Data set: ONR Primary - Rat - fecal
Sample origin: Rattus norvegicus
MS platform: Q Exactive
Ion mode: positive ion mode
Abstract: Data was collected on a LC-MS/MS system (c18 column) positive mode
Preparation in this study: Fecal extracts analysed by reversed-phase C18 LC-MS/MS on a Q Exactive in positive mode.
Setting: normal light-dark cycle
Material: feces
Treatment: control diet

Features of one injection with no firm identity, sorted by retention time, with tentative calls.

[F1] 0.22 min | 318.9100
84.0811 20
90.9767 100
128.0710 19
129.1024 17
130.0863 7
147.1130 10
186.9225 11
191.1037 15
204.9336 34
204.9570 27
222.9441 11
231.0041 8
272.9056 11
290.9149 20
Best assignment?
Reads as inorganic or metal-containing ion. (p = 0.80)

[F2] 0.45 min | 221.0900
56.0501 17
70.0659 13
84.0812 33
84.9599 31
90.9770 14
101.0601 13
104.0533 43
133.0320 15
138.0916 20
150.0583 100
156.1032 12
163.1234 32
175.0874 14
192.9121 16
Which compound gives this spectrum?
The ion is C9H14N2NaO3+. Another ion of the same compound would help confirm this.

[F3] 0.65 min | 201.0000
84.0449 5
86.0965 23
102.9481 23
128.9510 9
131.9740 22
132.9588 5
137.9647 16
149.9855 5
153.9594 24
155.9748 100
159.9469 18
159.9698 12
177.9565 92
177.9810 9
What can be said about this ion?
Reads as inorganic or metal-containing ion. (p = 0.65)

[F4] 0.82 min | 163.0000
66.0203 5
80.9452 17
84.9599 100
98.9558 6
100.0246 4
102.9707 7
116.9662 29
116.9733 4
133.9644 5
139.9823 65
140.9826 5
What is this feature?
Reads as inorganic or metal-containing ion. (p = 0.80)

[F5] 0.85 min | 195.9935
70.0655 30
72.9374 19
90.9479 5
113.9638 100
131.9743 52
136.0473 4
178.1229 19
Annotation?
Reads as inorganic or metal-containing ion. (p = 0.80)

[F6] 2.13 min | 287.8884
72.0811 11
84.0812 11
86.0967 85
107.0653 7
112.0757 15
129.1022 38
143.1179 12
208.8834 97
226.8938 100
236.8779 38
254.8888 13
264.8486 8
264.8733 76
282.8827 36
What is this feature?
Reads as inorganic or metal-containing ion. (p = 0.80)

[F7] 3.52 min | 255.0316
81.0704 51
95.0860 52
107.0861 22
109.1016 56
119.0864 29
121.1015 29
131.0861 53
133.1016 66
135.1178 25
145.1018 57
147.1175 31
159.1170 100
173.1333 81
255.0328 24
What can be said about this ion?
Small ions: 131.0861 C10H11+, 119.0864 C9H11+, 81.0704 C6H9+.

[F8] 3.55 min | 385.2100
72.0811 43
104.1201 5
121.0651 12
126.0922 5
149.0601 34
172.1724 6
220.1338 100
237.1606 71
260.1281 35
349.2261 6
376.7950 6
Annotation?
Small ions: 121.0651 C8H9O+, 72.0811 C4H10N+. Formula candidates: C20H30N2NaO4+, score 0.13.

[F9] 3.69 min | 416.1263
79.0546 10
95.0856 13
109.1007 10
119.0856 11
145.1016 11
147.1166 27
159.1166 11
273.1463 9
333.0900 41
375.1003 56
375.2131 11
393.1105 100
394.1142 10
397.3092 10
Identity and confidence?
Small ions: 159.1166 C12H15+, 147.1166 C11H15+, 145.1016 C11H13+, 119.0856 C9H11+, 109.1007 C8H13+, 95.0856 C7H11+, 79.0546 C6H7+.

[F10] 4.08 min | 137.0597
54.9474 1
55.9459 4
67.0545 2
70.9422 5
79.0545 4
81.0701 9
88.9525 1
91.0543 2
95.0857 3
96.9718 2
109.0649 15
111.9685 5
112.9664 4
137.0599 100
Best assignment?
The ion is C8H9O2+. This scan alone may not settle the call. (p = 0.98).
Fragment ions: 137.0599 precursor; 109.0649 C7H9O+ (loss of CO); 91.0543 C7H7+ (loss of CH2O2); 81.0701 C6H9+ (loss of C2O2); 79.0545 C6H7+ (loss of C2H2O2); 67.0545 C5H7+ (loss of C3H2O2)

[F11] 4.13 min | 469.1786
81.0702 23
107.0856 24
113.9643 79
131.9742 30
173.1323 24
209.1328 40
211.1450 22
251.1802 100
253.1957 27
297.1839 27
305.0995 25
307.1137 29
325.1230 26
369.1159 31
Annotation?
Small ions: 173.1323 C13H17+, 107.0856 C8H11+, 81.0702 C6H9+.

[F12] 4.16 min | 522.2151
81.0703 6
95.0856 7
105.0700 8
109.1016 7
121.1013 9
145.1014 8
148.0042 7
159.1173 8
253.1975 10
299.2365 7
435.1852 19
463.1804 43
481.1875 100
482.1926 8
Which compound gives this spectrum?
Small ions: 159.1173 C12H15+, 145.1014 C11H13+, 121.1013 C9H13+, 109.1016 C8H13+, 105.0700 C8H9+, 95.0856 C7H11+, 81.0703 C6H9+. Formula candidates: C26H36NO8S+, score 0.16.

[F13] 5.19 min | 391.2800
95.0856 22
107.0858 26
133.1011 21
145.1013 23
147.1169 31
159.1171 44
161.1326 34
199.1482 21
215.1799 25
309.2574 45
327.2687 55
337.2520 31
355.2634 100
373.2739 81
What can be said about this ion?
Small ions: 161.1326 C12H17+, 159.1171 C12H15+, 147.1169 C11H15+, 145.1013 C11H13+, 133.1011 C10H13+, 107.0858 C8H11+, 95.0856 C7H11+.

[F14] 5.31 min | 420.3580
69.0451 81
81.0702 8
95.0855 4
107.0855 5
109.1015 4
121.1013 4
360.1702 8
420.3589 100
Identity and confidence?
Formula candidates: C25H46N3O2+, score 0.86. If right, neutral C25H45N3O2, [M+H]+. Under C25H46N3O2+: fragment formulas: 121.1013 C9H13+, 109.1015 C8H13+, 107.0855 C8H11+, 95.0855 C7H11+, 81.0702 C6H9+, 69.0451 C3H5N2+.

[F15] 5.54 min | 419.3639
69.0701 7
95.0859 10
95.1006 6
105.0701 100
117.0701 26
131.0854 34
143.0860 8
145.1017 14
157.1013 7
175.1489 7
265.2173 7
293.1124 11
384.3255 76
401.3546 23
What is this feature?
Ion C26H47N2O2+, likely [M+H]+ of C26H46N2O2; structure open. (p = 0.83).
Fragment ions: 401.3546 C26H45N2O+ (loss of H2O); 384.3255 C26H42NO+ (loss of H2O + NH3); 265.2173 C17H29O2+; 175.1489 C13H19+; 157.1013 C12H13+; 145.1017 C11H13+; 143.0860 C11H11+; 131.0854 C10H11+; 117.0701 C9H9+; 105.0701 C8H9+; 95.0859 C7H11+; 69.0701 C5H9+

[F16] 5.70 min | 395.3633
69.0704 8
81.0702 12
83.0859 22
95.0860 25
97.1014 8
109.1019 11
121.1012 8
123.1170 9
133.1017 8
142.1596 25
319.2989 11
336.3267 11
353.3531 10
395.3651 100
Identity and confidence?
Tentative composition C24H47N2O2+. (p = 0.78).
Fragment ions: 395.3651 precursor; 353.3531 C22H45N2O+ (loss of C2H2O); 336.3267 C22H42NO+ (loss of C2H5NO); 319.2989 C22H39O+ (loss of C2H8N2O); 142.1596 C9H20N+; 133.1017 C10H13+; 123.1170 C9H15+; 121.1012 C9H13+; 109.1019 C8H13+; 97.1014 C7H13+; 95.0860 C7H11+; 83.0859 C6H11+; 81.0702 C6H9+; 69.0704 C5H9+

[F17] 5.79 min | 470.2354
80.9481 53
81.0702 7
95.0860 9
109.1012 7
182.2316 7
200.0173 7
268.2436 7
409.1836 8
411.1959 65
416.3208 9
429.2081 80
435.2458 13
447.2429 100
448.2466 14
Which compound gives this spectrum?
Small ions: 109.1012 C8H13+, 95.0860 C7H11+, 81.0702 C6H9+.

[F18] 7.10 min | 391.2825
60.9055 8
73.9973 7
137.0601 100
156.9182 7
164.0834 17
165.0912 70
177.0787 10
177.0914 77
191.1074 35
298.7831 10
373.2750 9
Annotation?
Tentative composition C24H39O4+. This scan alone may not settle the call. (p = 0.74).
Fragment ions: 373.2750 C24H37O3+ (loss of H2O); 191.1074 C12H15O2+; 177.0914 C11H13O2+; 165.0912 C10H13O2+; 164.0834 C10H12O2+•; 137.0601 C8H9O2+
Chance of each structure for C24H38O4 [M+H]+: CC(CCC(=O)O)C1CCC2C3CC(=O)C4CC(O)CCC4(C)C3CCC12C: 0.05; 3a,7k-chenodeoxy-cholic-acid, CC(CCC(=O)O)C1CCC2C3C(=O)CC4CC(O)CCC4(C)C3CCC12C: 0.05; 3alpha,12beta-Dihydroxy-5beta-chol-9(11)-en-24-oic Acid, CC(CCC(=O)O)C1CCC2C3CCC4CC(O)CCC4(C)C3=CC(O)C12C: 0.05; something else: 0.85

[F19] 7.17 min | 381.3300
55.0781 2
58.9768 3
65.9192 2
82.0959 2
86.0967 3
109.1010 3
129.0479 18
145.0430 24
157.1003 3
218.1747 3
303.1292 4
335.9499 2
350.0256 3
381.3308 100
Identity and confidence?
Small ions: 109.1010 C8H13+, 86.0967 C5H12N+.

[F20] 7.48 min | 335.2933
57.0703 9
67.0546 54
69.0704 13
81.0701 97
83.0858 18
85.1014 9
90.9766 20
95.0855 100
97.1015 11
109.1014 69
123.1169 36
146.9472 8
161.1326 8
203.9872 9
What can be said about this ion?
Small ions: 161.1326 C12H17+, 123.1169 C9H15+, 109.1014 C8H13+, 97.1015 C7H13+, 95.0855 C7H11+, 85.1014 C6H13+, 83.0858 C6H11+, 81.0701 C6H9+, 69.0704 C5H9+, 67.0546 C5H7+, 57.0703 C4H9+. Formula candidates: C22H39O2+, score 0.46. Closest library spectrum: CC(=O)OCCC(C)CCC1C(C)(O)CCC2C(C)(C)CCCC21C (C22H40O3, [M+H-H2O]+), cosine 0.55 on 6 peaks; too weak to name it.

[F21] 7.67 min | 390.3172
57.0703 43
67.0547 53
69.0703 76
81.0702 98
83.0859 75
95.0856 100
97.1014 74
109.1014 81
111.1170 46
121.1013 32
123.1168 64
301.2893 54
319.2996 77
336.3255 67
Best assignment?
Small ions: 123.1168 C9H15+, 121.1013 C9H13+, 111.1170 C8H15+, 109.1014 C8H13+, 97.1014 C7H13+, 95.0856 C7H11+, 83.0859 C6H11+, 81.0702 C6H9+, 69.0703 C5H9+, 67.0547 C5H7+, 57.0703 C4H9+. Formula candidates: C28H40N+, score 0.16.

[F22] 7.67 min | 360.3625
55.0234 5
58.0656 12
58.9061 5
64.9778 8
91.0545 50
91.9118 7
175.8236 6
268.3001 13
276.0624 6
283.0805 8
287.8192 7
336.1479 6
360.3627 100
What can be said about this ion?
Small ions: 91.0545 C7H7+, 58.0656 C3H8N+. Possible markers: 91.0545 (benzyl or tropylium). Formula candidates: C25H46N+, score 0.41.

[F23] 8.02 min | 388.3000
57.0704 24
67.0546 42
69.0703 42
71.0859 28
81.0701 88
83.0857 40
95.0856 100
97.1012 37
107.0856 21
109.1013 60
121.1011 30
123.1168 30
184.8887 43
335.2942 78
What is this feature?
Tentative composition C22H43ClNO2+. (p = 0.56).
Fragment ions: 123.1168 C9H15+; 121.1011 C9H13+; 109.1013 C8H13+; 107.0856 C8H11+; 97.1012 C7H13+; 95.0856 C7H11+; 83.0857 C6H11+; 81.0701 C6H9+; 71.0859 C5H11+; 69.0703 C5H9+; 67.0546 C5H7+; 57.0704 C4H9+

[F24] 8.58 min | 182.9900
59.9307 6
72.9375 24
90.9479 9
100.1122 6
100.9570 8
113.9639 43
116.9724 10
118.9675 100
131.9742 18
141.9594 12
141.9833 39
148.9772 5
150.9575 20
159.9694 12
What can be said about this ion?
Reads as inorganic or metal-containing ion. (p = 0.80)

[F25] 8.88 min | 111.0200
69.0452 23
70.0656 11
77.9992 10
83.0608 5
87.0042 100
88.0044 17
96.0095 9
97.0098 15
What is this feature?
No confident match or formula.

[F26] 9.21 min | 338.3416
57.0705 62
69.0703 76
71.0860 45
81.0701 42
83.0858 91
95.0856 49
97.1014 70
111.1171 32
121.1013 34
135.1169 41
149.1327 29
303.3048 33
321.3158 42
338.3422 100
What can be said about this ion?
Ion C22H44NO+, likely [M+H]+ of C22H43NO; structure open. Class: Fatty Acyls. (p = 0.95).
Fragment ions: 338.3422 precursor; 321.3158 C22H41O+ (loss of NH3); 303.3048 C22H39+ (loss of H2O + NH3); 149.1327 C11H17+; 135.1169 C10H15+; 121.1013 C9H13+; 111.1171 C8H15+; 97.1014 C7H13+; 95.0856 C7H11+; 83.0858 C6H11+; 81.0701 C6H9+; 71.0860 C5H11+; 69.0703 C5H9+; 57.0705 C4H9+

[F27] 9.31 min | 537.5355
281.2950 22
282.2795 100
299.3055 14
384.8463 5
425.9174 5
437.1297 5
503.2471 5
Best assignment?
Likely N-[2-(hexadecanoylamino)ethyl]hexadecanamide, CCCCCCCCCCCCCCCC(=O)NCCNC(=O)CCCCCCCCCCCCCCC or a close isomer (C34H68N2O2, [M+H]+). Class: Fatty Acyls. (p = 0.71).
Fragment ions: 299.3055 C18H39N2O+; 282.2795 C18H36NO+; 281.2950 C18H37N2+
Chance of each structure for C34H68N2O2 [M+H]+: N-[2-(hexadecanoylamino)ethyl]hexadecanamide, CCCCCCCCCCCCCCCC(=O)NCCNC(=O)CCCCCCCCCCCCCCC: 0.71; 2-hexyl-N-[2-(2-hexyldecanoylamino)ethyl]decanamide, CCCCCCCCC(CCCCCC)C(=O)NCCNC(=O)C(CCCCCC)CCCCCCCC: 0.04; something else: 0.25

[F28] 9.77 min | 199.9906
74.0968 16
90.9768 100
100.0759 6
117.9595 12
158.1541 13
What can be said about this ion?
Reads as inorganic or metal-containing ion. (p = 0.80)

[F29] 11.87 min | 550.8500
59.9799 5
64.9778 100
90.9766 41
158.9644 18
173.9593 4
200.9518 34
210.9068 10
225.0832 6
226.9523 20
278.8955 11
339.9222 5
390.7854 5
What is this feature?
Reads as inorganic or metal-containing ion. (p = 0.80)

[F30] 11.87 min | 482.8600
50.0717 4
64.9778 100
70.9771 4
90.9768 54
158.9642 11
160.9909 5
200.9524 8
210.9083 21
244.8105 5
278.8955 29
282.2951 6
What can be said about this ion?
Reads as inorganic or metal-containing ion. (p = 0.80)

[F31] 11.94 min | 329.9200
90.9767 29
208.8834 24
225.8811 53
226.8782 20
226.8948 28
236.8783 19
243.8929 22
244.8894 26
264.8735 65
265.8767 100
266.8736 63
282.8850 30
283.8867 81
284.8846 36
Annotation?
Reads as inorganic or metal-containing ion. (p = 0.80)
